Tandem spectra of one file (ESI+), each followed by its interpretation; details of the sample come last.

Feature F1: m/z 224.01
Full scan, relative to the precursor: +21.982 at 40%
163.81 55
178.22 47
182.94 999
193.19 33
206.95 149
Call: Likely inorganic or metal-containing ion. This scan alone may not settle the call. Observed at 5.4 min. Energy setting: 35.

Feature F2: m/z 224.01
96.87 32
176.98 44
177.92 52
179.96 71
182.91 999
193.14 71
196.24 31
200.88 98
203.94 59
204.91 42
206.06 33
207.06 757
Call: Likely inorganic or metal-containing ion. Observed at 6.7 min. Energy setting: 35.

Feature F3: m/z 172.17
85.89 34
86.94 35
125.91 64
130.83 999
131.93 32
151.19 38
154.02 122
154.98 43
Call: Tentative composition C10H22NO+. Observed at 6.5 min. Energy setting: 35.

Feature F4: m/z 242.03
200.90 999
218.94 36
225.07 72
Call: Likely inorganic or metal-containing ion. Observed at 5.9 min. Energy setting: 35.

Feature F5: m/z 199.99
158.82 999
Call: Likely inorganic or metal-containing ion. The spectrum may be mixed. Observed at 5.6 min. Energy setting: 35.

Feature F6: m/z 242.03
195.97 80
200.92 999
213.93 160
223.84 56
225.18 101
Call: Likely inorganic or metal-containing ion. The spectrum may be mixed. Observed at 5.1 min. Energy setting: 35.

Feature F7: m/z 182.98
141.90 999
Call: Likely inorganic or metal-containing ion. Observed at 5.3 min. Energy setting: 35.

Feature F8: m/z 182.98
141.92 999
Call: Likely inorganic or metal-containing ion. Observed at 5.7 min. Energy setting: 35.

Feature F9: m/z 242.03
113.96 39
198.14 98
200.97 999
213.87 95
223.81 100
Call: Likely inorganic or metal-containing ion. Observed at 5.5 min. Energy setting: 35.

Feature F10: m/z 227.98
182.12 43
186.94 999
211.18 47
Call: Likely inorganic or metal-containing ion. Observed at 6.8 min. Energy setting: 35.

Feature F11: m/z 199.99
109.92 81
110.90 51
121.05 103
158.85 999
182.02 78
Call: Likely inorganic or metal-containing ion. The spectrum may be mixed. Observed at 6.4 min. Energy setting: 35.

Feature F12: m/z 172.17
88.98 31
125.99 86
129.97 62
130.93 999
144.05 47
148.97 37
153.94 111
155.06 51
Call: Tentative composition C10H22NO+. The spectrum may be mixed. Observed at 6.1 min. Energy setting: 35.

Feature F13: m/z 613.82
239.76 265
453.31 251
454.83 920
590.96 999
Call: Likely inorganic or metal-containing ion. Observed at 5.9 min. Energy setting: 35.

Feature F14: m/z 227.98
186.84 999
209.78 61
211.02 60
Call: Likely inorganic or metal-containing ion. The spectrum may be mixed. Observed at 5.2 min. Energy setting: 35.

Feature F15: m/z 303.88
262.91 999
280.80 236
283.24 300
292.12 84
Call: Likely inorganic or metal-containing ion. This scan alone may not settle the call. Observed at 5.3 min. Energy setting: 35.

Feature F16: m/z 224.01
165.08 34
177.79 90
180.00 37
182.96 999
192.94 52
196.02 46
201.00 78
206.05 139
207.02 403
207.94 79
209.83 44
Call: Likely inorganic or metal-containing ion. This scan alone may not settle the call. The spectrum may be mixed. Observed at 5.9 min. Energy setting: 35.

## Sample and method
Listed for the study as a whole: food metagenome, blank sample
Instrument: LTQ-FT (Thermo Fisher Scientific)
Run details: food: Bread; organism: food metagenome
Title: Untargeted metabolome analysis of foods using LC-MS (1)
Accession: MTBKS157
